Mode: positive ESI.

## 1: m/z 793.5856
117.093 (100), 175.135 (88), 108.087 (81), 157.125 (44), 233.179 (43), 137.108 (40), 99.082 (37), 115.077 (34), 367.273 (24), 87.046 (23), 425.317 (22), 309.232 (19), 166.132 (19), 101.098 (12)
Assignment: Small ions: 117.093 C6H13O2+, 99.082 C6H11O+, 87.046 C4H7O2+. RT 9.8 min.

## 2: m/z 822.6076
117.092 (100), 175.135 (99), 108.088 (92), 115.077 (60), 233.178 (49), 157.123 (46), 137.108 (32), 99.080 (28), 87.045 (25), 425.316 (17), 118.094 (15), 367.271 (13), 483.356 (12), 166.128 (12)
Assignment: Small ions: 137.108 C8H13N2+, 87.045 C4H7O2+. RT 10.0 min.

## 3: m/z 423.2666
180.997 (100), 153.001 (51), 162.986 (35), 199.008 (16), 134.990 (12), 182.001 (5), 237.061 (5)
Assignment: Formula candidates: C23H39N2O3S+ 0.13. RT 7.5 min.

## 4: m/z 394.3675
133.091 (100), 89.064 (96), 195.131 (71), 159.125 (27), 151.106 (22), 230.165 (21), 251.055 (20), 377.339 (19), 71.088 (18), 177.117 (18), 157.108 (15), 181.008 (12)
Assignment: Mass differences fit NH3 to 377.339. Small ions: 71.088 C5H11+. RT 7.5 min.

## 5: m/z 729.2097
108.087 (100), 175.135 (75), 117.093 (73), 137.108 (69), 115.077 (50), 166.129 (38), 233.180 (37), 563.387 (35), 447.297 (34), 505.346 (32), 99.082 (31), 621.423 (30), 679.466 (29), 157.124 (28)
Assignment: Small ions: 117.093 C6H13O2+, 115.077 C6H11O2+. RT 9.9 min.

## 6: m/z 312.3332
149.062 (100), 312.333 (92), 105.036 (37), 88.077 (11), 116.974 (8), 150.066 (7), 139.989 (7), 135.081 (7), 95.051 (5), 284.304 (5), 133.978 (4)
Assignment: Small ions: 95.051 C6H7O+, 88.077 C4H10NO+. RT 8.9 min.

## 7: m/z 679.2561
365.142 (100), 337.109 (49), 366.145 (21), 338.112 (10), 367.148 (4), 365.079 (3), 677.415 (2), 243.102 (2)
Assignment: Formula candidates: C33H43O15+ 0.16. RT 9.9 min.

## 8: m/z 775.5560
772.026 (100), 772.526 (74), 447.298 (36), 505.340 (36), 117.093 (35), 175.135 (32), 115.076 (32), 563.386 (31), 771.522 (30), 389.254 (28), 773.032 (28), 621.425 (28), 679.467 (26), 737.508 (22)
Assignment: No annotation. RT 9.7 min.

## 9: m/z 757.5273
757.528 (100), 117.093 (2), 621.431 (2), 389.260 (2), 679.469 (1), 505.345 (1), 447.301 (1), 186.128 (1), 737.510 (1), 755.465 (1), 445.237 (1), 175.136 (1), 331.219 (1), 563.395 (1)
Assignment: Tentative composition C42H75N2NaO6P+. Another ion of the same compound would help confirm this. RT 9.4 min.
Peak assignments: 757.528 C42H75N2NaO6P+ (precursor); 186.128 C13H16N+; 117.093 C6H13O2+

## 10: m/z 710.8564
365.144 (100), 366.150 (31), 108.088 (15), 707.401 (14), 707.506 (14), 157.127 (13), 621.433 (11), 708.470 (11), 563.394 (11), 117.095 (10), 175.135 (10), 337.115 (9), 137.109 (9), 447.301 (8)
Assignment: Small ions: 137.109 C8H13N2+. RT 8.7 min.

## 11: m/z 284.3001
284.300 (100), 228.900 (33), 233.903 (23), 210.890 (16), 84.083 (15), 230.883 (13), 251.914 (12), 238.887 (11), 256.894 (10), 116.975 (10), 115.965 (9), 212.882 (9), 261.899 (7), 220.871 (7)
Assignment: Reads as inorganic or metal-containing ion. A better scan would help confirm this. RT 9.3 min.

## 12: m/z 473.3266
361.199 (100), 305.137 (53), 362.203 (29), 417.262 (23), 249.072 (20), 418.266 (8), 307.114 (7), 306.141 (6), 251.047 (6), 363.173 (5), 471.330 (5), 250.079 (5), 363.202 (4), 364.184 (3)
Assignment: Mass differences fit C4H8 to 417.262. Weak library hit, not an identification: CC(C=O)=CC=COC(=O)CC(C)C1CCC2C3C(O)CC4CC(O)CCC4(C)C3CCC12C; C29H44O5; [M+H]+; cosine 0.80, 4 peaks. RT 9.3 min.

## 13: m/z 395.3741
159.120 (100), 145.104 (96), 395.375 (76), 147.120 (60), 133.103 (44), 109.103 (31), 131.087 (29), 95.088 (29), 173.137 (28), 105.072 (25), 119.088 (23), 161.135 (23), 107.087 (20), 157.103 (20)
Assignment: Small ions: 107.087 C8H11+, 95.088 C7H11+. RT 9.2 min.

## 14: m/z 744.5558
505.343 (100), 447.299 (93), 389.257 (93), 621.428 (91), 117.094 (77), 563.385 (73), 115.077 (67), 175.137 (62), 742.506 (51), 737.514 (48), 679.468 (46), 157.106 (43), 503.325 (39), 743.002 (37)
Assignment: Tentative composition C41H79NO8P+. A better scan would help confirm this. Some main peaks are unassigned, so the spectrum may be mixed. RT 9.5 min.

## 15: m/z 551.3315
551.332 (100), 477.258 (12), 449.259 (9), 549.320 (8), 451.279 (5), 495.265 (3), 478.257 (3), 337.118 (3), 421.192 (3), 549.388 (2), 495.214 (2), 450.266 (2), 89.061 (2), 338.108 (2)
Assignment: Likely formula C33H43FN2O4 ([M+H]+, ion C33H44FN2O4+). A better scan would help confirm this. RT 8.4 min.
Peak assignments: 551.332 C33H44FN2O4+ (precursor); 495.265 C29H36FN2O4+ (C4H8 lost); 477.258 C29H34FN2O3+ (C4H10O lost); 450.266 C28H36NO4+ (C5H8FN lost); 421.192 C25H26FN2O3+ (C8H18O lost); 337.118 C19H17N2O4+
Structure candidates for C33H43FN2O4 [M+H]+, most likely first: Cc1nc2c(cc(C3CCC(C)(C)CC3)n2C)c(-c2cc(F)c3c(c2C)CCCO3)c1C(OC(C)(C)C)C(=O)O 27%; not listed 73%

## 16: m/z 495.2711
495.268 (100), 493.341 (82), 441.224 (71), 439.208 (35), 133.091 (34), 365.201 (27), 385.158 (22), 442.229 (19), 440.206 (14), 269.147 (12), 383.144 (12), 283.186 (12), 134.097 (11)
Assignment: Likely formula C30H39O4P ([M+H]+, ion C30H40O4P+). A better scan would help confirm this. RT 8.1 min.
Peak assignments: 495.268 C30H40O4P+ (precursor); 441.224 C26H34O4P+ (C4H6 lost); 439.208 C26H32O4P+ (C4H8 lost); 385.158 C22H26O4P+ (C8H14 lost); 383.144 C22H24O4P+ (C8H16 lost)
Structure candidates for C30H39O4P [M+H]+, most likely first: tris(4-tert-butylphenyl) phosphate, CC(C)(C)c1ccc(OP(=O)(Oc2ccc(C(C)(C)C)cc2)Oc2ccc(C(C)(C)C)cc2)cc1 33%; tris[4-(2-methylpropyl)phenyl] phosphate, CC(C)Cc1ccc(OP(=O)(Oc2ccc(CC(C)C)cc2)Oc2ccc(CC(C)C)cc2)cc1 10%; not listed 57%

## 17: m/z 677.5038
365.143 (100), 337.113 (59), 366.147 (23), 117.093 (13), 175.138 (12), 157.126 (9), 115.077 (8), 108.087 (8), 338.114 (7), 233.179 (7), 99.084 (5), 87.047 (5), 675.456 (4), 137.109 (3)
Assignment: Tentative composition C37H70N2NaO7+. A better scan would help confirm this. RT 9.0 min.

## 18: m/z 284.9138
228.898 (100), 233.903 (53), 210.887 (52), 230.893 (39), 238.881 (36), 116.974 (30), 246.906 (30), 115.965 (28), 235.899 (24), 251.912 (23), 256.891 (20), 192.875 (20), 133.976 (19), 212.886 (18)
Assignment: Reads as inorganic or metal-containing ion. RT 10.1 min.

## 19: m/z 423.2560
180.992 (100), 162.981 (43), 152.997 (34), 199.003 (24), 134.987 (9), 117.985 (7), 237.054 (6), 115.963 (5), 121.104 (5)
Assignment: Likely formula C20H39O7P ([M+H]+, ion C20H40O7P+). A better scan would help confirm this. RT 10.4 min.
Peak assignments: 237.054 C8H14O6P+ (C12H26O lost); 180.992 C4H6O6P+; 162.981 C4H4O5P+
Structure candidates for C20H39O7P [M+H]+, most likely first: dibutyl 2-dibutoxyphosphorylbutanedioate, CCCCOC(=O)CC(C(=O)OCCCC)P(=O)(OCCCC)OCCCC 26%; (1,4-dioctoxy-1,4-dioxobutan-2-yl)phosphonic acid, CCCCCCCCOC(=O)CC(C(=O)OCCCCCCCC)P(=O)(O)O 10%; not listed 64%

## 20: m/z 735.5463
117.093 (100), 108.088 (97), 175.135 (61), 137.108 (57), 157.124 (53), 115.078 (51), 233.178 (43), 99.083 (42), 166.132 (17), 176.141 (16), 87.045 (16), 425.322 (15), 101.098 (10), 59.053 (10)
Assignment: Tentative composition C42H76N2O6P+. A better scan would help confirm this. RT 9.4 min.
Peak assignments: 157.124 C9H17O2+; 117.093 C6H13O2+; 101.098 C6H13O+; 99.083 C6H11O+; 87.045 C4H7O2+

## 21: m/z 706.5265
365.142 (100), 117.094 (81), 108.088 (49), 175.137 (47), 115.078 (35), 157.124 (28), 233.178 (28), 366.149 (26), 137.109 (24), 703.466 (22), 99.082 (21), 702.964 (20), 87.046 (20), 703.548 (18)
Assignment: Tentative composition C41H73NO6P+. Another ion of the same compound would help confirm this. Some main peaks are unassigned, so the spectrum may be mixed. RT 9.2 min.

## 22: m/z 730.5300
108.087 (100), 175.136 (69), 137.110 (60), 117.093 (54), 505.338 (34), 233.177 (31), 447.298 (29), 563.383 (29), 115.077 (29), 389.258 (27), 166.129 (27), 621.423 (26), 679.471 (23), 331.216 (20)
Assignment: Tentative composition C40H77NO8P+. A better scan would help confirm this. RT 9.9 min.

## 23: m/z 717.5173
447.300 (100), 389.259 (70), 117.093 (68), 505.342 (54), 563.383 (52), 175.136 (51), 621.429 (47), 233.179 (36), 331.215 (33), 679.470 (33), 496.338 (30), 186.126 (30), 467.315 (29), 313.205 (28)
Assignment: Small ions: 117.093 C6H13O2+. RT 9.2 min.

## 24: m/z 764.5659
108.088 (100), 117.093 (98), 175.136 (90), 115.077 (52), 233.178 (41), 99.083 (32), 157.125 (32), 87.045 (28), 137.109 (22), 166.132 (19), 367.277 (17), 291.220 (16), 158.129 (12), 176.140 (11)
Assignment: Tentative composition C44H79NO7P+. A better scan would help confirm this. RT 9.6 min.
Peak assignments: 117.093 C6H13O2+; 115.077 C6H11O2+; 99.083 C6H11O+; 87.045 C4H7O2+

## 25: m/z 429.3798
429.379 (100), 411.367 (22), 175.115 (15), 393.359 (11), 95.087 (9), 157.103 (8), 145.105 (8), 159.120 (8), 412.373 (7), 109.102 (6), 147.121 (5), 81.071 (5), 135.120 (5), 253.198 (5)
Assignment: Mass differences fit H2O to 411.367, 2 H2O to 393.359. Small ions: 95.087 C7H11+, 81.071 C6H9+. RT 9.4 min.

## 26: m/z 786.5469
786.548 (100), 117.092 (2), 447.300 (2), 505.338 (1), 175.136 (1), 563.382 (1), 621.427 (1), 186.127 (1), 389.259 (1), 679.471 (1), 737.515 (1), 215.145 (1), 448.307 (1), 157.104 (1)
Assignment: Likely the lipid PC O-36:6 (C44H78NO7P, [M+Na]+). Another ion of the same compound would help confirm this. RT 9.6 min.
Peak assignments: 786.548 C44H78NNaO7P+ (precursor); 215.145 C15H19O+; 117.092 C6H13O2+

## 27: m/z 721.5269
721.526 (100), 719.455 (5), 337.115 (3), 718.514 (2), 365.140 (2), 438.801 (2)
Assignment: Tentative composition C40H74NaO9+. Another ion of the same compound would help confirm this. RT 8.0 min.

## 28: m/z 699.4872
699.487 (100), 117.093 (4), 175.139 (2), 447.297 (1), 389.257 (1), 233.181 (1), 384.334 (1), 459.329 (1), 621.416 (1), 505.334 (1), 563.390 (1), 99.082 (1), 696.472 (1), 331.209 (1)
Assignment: Small ions: 117.093 C6H13O2+. RT 9.0 min.

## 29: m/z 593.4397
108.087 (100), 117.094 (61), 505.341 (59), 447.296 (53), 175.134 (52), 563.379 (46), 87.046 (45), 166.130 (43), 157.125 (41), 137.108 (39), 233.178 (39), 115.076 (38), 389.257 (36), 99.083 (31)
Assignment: Small ions: 137.108 C8H13N2+, 87.046 C4H7O2+. RT 10.4 min.

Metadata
Organism or sample type: Homo sapiens
Instrument: maXis
Preparation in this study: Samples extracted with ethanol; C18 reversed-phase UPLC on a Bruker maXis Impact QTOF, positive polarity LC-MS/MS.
Sample metadata: clinical group: healthy late preterm infant; method: C18 RP-UPLC maXis Impact positive mode; material: skin swab
